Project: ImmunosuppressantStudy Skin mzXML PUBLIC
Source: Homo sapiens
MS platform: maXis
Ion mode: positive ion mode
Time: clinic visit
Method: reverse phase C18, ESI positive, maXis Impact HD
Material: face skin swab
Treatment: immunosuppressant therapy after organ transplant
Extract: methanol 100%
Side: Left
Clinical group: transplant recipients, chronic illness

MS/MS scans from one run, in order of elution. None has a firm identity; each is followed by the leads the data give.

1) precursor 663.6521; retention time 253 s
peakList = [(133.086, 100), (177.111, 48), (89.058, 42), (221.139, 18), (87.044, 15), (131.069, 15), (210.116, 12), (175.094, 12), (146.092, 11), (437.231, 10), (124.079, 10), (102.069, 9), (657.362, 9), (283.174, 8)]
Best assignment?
Fragments with one fitting formula: 146.092 C5H12N3O2+, 87.044 C4H7O2+.

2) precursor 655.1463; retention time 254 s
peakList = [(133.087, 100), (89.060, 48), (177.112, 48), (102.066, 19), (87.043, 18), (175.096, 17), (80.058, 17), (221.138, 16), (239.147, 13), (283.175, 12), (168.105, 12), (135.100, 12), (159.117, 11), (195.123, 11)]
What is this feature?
Fragments with one fitting formula: 159.117 C12H15+, 89.060 C4H9O2+, 87.043 C4H7O2+. Often a marker: 89.060 (polyethylene glycol unit); isomers are possible.

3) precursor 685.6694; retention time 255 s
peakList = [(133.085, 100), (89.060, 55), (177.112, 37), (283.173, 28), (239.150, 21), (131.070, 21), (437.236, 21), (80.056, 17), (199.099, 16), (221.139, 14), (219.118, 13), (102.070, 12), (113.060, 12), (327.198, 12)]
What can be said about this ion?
Fragments with one fitting formula: 89.060 C4H9O2+. Often a marker: 89.060 (polyethylene glycol unit); isomers are possible.
